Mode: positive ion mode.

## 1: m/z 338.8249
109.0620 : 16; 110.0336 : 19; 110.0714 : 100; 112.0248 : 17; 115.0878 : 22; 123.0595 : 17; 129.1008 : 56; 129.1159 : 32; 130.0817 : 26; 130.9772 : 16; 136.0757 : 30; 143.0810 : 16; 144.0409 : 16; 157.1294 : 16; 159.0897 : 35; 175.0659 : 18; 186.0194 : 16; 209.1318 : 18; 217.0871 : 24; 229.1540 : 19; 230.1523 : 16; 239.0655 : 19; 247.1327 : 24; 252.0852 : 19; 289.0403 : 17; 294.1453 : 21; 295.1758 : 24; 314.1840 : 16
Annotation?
Small ions: 110.0336 C4H4N3O+. Observed at 2.3 min.

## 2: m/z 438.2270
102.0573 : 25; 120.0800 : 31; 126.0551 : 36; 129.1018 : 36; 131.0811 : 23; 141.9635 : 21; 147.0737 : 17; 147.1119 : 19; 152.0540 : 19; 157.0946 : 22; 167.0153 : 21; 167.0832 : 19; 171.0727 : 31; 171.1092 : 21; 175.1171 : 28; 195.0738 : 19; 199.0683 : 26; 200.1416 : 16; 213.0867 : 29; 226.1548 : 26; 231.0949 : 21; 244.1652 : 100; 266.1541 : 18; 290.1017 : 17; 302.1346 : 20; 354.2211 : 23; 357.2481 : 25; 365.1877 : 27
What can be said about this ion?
Small ions: 147.1119 C6H15N2O2+, 131.0811 C5H11N2O2+. Observed at 2.6 min.

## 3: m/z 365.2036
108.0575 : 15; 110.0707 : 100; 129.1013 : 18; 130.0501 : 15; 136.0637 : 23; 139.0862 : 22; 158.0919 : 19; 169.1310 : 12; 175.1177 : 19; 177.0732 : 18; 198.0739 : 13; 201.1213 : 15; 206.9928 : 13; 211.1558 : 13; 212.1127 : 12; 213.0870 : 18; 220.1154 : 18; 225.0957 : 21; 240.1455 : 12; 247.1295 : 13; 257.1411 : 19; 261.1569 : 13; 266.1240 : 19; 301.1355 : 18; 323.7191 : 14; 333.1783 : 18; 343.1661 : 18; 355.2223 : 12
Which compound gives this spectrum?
Neutral losses: CH4O to 333.1783. Small ions: 130.0501 C5H8NO3+, 110.0707 C5H8N3+. Observed at 2.6 min.

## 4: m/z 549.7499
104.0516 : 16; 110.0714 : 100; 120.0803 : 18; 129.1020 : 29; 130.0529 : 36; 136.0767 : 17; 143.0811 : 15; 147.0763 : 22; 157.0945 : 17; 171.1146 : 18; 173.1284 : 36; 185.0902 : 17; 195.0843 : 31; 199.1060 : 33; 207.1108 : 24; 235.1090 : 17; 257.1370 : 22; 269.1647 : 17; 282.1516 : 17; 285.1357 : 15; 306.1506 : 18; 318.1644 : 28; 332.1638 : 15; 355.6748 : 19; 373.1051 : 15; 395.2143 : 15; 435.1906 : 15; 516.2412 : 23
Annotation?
Small ions: 143.0811 C6H11N2O2+. Observed at 2.7 min.

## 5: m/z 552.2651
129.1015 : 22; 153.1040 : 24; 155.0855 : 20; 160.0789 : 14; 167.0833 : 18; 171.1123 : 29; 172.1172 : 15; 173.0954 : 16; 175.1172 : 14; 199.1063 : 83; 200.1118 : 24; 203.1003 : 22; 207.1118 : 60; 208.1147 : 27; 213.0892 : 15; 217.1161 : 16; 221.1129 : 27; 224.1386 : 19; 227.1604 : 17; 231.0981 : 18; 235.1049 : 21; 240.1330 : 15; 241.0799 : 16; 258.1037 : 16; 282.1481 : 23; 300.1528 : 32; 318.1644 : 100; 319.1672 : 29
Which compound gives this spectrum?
Likely formula C25H37N5O9 ([M+H]+, ion C25H38N5O9+). This scan alone may not settle the call. Observed at 2.8 min.
Possible structures for C25H37N5O9 [M+H]+ (probability): CC(O)C(NC(=O)C(NC(=O)C1CCCN1C(=O)C(Cc1ccccc1)NC(=O)C(N)CO)C(C)O)C(=O)O (in silico), p=0.15; none of these, p=0.85
Peaks: 155.0855: C12H11+; 171.1123: C8H15N2O2+; 173.0954: C12H13O+; 207.1118: C11H15N2O2+; 221.1129: C8H17N2O5+; 224.1386: C11H18N3O2+; 231.0981: C9H15N2O5+; 240.1330: C11H18N3O3+; 282.1481: C18H20NO2+; 318.1644: C13H24N3O6+

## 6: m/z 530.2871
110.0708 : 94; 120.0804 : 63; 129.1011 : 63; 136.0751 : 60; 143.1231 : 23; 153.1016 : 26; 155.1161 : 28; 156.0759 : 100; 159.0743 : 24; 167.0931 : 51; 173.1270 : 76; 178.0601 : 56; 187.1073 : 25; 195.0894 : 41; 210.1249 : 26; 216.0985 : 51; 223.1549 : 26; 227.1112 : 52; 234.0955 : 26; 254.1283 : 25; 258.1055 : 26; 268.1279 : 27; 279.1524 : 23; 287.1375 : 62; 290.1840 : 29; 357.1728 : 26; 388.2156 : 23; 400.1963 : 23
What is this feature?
Small ions: 156.0759 C6H10N3O2+. Observed at 2.9 min.

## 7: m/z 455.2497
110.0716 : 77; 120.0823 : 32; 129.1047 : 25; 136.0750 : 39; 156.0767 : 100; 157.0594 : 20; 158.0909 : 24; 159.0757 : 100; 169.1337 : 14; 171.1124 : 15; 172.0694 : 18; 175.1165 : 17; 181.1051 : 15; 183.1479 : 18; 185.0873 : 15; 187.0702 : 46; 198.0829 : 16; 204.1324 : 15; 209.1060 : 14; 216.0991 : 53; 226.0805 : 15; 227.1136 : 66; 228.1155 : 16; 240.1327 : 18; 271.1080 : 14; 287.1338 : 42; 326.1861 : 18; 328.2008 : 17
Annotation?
Small ions: 159.0757 C6H11N2O3+. Observed at 3.1 min.

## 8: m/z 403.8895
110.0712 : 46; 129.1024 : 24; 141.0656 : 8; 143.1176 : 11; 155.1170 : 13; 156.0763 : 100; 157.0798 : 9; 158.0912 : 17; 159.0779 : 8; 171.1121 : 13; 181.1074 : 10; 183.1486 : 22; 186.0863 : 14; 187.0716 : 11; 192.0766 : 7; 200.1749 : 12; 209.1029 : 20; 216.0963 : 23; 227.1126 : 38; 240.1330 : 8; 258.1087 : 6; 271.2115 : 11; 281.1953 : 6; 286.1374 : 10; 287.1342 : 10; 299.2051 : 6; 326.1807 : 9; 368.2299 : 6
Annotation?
Unassigned. Observed at 3.3 min.

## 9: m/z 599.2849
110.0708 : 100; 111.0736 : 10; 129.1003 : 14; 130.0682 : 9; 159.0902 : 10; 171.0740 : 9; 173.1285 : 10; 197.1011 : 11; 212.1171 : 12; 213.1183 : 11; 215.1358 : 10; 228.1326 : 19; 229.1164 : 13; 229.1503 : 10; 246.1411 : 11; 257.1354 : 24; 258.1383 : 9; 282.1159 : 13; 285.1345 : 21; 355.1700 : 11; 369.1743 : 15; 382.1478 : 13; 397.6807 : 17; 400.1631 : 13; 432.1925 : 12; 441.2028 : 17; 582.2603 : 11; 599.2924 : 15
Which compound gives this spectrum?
Best ion formula, uncertain: C34H39N4O6+. Observed at 3.4 min.
Peaks: 110.0708: C5H8N3+; 173.1285: C8H17N2O2+; 197.1011: C7H17O6+; 212.1171: C13H14N3+; 213.1183: C5H17N4O5+; 228.1326: C10H18N3O3+; 229.1164: C10H17N2O4+; 246.1411: C19H18+•; 257.1354: C11H19N3O4+•; 282.1159: C20H14N2+•; 355.1700: C25H23O2+; 369.1743: C16H25N4O6+; 400.1631: C24H22N3O3+ (loss of C10H17NO3); 582.2603: C34H36N3O6+ (loss of NH3); 599.2924: C34H39N4O6+ precursor

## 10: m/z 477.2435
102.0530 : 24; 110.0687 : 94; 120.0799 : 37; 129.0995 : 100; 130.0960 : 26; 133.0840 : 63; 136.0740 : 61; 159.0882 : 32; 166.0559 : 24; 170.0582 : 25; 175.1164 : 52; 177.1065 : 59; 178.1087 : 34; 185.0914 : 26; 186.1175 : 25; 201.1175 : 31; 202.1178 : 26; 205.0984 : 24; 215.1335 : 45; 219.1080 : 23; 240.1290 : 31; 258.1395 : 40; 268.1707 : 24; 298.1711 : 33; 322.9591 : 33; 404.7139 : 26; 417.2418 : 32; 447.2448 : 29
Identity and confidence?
Unknown. Observed at 3.4 min.

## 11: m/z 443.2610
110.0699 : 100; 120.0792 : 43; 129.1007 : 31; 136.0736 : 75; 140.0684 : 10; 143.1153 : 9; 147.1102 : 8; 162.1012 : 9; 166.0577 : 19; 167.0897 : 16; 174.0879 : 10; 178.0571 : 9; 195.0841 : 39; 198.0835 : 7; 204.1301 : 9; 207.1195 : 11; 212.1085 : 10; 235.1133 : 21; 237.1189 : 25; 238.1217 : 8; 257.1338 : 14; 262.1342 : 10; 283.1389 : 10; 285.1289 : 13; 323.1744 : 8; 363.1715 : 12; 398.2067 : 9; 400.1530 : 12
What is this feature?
Not annotated. Observed at 3.7 min.

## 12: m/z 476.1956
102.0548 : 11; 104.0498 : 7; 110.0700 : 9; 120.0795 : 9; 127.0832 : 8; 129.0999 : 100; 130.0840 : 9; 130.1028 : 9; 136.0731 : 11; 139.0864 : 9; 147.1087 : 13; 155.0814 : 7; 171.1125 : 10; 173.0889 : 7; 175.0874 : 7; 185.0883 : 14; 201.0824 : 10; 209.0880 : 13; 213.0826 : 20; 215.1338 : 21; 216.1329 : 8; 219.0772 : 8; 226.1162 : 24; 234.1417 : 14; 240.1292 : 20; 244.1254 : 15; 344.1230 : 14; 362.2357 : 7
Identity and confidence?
Small ions: 104.0498 C7H6N+, 102.0548 C4H8NO2+. Observed at 3.7 min.

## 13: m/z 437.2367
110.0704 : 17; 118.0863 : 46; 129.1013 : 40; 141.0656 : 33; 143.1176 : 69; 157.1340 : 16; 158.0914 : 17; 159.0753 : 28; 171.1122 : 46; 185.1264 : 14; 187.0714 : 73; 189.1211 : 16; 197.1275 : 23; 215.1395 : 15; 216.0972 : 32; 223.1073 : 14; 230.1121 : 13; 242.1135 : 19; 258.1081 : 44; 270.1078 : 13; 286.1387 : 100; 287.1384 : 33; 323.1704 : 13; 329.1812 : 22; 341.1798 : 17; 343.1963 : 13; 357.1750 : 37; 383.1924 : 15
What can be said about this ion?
Small ions: 157.1340 C8H17N2O+, 118.0863 C5H12NO2+, 110.0704 C5H8N3+. Observed at 3.8 min.

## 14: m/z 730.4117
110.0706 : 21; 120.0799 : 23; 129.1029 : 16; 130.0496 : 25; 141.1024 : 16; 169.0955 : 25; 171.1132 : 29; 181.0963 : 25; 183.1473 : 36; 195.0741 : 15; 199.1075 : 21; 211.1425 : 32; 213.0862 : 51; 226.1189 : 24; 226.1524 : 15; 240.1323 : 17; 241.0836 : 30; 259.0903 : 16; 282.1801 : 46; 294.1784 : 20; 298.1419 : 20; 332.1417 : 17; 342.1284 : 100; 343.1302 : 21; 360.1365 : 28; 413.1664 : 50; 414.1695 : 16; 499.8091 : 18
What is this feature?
Small ions: 141.1024 C7H13N2O+, 130.0496 C5H8NO3+, 110.0706 C5H8N3+. Observed at 3.9 min.

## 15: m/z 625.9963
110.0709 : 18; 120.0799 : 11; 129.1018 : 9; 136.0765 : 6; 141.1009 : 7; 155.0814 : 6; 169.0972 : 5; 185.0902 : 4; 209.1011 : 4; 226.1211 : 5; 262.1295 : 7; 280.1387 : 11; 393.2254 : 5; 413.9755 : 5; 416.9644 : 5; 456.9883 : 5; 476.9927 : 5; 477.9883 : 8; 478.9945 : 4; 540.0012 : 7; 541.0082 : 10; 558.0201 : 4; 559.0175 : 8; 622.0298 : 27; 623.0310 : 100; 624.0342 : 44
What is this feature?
Small ions: 136.0765 C8H10NO+. Observed at 4.0 min.

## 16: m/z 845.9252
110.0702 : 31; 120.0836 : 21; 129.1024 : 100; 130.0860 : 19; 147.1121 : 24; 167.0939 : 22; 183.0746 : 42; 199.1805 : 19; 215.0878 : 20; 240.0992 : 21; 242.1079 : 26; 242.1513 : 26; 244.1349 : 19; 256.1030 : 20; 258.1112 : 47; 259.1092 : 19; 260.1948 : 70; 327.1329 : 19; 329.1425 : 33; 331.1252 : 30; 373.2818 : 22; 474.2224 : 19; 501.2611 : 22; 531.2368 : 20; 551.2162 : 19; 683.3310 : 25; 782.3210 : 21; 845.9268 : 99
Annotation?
Small ions: 147.1121 C6H15N2O2+. Observed at 4.0 min.

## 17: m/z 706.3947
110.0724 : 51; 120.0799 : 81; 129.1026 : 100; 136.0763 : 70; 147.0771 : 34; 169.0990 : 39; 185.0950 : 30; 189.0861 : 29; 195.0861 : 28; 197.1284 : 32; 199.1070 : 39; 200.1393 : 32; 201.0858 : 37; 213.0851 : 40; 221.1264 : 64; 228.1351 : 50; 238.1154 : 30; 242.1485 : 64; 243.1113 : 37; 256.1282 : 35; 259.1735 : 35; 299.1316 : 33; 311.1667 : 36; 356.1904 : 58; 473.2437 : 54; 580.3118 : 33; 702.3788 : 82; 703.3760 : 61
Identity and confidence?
Small ions: 136.0763 C8H10NO+. Observed at 4.1 min.

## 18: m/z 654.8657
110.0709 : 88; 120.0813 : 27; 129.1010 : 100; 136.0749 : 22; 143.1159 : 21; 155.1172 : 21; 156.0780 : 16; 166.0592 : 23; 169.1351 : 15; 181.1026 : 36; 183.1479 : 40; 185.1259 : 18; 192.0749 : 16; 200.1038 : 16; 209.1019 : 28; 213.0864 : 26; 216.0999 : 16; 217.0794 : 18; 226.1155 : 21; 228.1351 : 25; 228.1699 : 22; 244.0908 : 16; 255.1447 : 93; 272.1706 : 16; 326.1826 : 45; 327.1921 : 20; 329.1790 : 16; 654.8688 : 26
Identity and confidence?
Unassigned. Observed at 4.1 min.

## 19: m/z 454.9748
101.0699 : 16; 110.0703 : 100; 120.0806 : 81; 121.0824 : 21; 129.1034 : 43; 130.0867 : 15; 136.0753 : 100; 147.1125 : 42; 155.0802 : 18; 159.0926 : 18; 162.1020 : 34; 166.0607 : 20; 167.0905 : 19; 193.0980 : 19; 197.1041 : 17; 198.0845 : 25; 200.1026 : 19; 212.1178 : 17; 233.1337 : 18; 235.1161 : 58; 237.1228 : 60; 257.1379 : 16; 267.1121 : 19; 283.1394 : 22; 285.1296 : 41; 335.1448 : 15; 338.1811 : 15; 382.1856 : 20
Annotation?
Small ions: 130.0867 C6H12NO2+, 101.0699 C4H9N2O+. Observed at 4.2 min.

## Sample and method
Organism or sample type: Homo sapiens
MS platform: maXis
Study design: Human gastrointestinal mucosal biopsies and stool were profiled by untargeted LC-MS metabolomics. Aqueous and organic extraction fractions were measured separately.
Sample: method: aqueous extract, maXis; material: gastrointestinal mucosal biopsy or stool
Dataset: Human dataset
Accession: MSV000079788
